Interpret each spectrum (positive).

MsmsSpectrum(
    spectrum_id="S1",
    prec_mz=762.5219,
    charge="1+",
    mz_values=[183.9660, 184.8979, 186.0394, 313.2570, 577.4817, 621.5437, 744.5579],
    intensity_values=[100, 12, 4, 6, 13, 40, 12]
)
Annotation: Ion formula probably C40H77NO10P+. Much of the strong signal is not assigned to this ion. RT = 38.6 min

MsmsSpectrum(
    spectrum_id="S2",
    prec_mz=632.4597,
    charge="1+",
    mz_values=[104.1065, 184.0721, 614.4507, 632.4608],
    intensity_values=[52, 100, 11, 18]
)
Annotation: A weak lead: LPC 26:2, C34H66NO7P, [M+H]+. Estimated probability 0.69. RT = 38.4 min.
Peak assignments: 632.4608 C34H67NO7P+ (precursor) | 614.4507 C34H65NO6P+ (H2O lost) | 184.0721 C5H15NO4P+ | 104.1065 C5H14NO+

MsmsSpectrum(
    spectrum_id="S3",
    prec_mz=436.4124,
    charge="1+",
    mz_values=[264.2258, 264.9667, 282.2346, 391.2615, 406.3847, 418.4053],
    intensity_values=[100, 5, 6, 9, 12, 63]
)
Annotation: Ion formula probably C28H54NO2+. This scan alone may not settle the call. Much of the strong signal is not assigned to this ion. RT = 38.3 min

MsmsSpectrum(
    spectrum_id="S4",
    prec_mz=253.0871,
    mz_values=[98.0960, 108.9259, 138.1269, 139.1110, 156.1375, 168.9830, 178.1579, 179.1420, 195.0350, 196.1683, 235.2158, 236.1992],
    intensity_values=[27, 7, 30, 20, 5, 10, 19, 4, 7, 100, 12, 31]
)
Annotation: Fragments with one fitting formula: 139.1110 C9H15O+. No confident formula. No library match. RT = 37.7 min

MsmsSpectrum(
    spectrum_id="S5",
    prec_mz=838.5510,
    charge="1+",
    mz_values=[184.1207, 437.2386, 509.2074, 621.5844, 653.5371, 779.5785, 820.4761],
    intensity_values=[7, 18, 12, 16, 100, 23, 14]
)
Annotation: Likely the lipid PS 40:5 (C46H80NO10P, [M+H]+). Estimated probability 0.74. RT = 38.1 min

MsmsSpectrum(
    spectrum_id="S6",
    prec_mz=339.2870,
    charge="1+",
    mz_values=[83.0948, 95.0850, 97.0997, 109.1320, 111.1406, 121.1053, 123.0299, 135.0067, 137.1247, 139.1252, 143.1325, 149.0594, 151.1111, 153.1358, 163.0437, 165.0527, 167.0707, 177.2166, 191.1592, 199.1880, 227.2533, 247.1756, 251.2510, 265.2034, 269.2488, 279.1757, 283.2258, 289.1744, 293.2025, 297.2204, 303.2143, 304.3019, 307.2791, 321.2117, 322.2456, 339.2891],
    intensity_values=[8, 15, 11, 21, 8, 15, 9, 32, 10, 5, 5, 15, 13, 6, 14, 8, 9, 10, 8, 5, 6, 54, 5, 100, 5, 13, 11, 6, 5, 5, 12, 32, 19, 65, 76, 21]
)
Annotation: Ion formula C21H39O3+; adduct and structure open. This scan alone may not settle the call. Much of the strong signal is not assigned to this ion. RT = 38.7 min

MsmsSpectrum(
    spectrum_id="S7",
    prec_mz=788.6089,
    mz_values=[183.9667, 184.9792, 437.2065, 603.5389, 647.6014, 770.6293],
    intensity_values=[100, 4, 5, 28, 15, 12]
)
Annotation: Ion formula probably C44H87NO8P+. Much of the strong signal is not assigned to this ion. RT = 37.7 min

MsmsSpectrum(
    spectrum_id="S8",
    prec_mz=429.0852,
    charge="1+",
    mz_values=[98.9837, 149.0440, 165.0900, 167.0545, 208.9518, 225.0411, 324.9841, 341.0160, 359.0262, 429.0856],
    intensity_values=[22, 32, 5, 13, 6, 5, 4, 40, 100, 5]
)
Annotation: Reads as siloxane background ion. Estimated probability 0.95. RT = 38.0 min

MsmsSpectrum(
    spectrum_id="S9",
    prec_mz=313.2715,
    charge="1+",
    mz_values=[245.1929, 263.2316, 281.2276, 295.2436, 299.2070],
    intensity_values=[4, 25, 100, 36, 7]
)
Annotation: Ion formula C19H37O3+; adduct and structure open. This scan alone may not settle the call. Much of the strong signal is not assigned to this ion. RT = 38.7 min

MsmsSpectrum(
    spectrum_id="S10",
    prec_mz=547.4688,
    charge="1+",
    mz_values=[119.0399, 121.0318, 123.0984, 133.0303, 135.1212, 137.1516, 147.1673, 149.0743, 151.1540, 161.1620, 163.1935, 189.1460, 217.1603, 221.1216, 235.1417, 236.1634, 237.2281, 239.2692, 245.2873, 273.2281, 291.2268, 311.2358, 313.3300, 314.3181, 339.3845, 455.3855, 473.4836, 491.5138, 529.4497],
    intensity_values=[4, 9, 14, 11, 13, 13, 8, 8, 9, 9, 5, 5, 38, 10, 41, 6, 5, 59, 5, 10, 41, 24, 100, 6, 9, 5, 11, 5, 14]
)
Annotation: Ion formula C35H63O4+; adduct and structure open. This scan alone may not settle the call. RT = 38.3 min

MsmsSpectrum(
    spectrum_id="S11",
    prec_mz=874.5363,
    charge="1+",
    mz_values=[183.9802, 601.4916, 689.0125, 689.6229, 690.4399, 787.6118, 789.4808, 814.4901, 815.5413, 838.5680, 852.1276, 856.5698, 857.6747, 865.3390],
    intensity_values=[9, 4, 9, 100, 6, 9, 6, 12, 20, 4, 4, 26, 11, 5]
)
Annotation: Ion formula probably C45H81NO13P+. This ion alone may not settle the call. Much of the strong signal is not assigned to this ion. RT = 37.9 min

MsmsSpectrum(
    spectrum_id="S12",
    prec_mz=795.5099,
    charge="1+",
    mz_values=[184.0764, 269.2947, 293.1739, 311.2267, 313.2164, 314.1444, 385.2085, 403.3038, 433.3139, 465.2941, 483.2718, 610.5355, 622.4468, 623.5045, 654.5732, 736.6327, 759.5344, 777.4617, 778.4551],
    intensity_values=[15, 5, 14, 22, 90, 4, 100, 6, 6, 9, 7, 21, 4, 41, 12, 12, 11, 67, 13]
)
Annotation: Ion formula C44H76O10P+; adduct and structure open. This scan alone may not settle the call. RT = 38.2 min

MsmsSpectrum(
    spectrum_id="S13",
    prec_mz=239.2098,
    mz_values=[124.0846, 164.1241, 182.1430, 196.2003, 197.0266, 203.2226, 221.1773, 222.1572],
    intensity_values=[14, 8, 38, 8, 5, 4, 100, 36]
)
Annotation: Ion formula C14H27N2O+; adduct and structure open. This scan alone may not settle the call. RT = 37.9 min

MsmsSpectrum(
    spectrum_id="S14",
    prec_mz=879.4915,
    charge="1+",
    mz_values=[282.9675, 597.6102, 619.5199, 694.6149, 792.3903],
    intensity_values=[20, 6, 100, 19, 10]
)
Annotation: Likely the lipid PI 36:5 (C45H77O13P, [M+Na]+). This scan alone may not settle the call. Estimated probability 0.87. RT = 38.0 min

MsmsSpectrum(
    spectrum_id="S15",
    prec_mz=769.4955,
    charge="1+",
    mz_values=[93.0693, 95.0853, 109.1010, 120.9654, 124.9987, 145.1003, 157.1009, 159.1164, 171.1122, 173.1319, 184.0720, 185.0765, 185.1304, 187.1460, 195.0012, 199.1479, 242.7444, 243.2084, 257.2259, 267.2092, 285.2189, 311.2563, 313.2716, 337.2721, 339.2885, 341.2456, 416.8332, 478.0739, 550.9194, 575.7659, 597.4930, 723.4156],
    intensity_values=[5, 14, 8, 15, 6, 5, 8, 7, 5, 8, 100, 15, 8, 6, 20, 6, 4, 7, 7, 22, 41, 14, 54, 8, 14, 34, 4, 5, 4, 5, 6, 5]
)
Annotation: Fragments with one fitting formula: 173.1319 C13H17+, 159.1164 C12H15+, 157.1009 C12H13+, 109.1010 C8H13+, 95.0853 C7H11+. No confident formula. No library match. RT = 38.5 min

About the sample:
Organism or sample type: Mus musculus
Sample metadata: strain: C57BL/6J; material: lung; method: LC-MS/MS lipidomics, HSS T3 column, Velos Orbitrap, positive mode
Data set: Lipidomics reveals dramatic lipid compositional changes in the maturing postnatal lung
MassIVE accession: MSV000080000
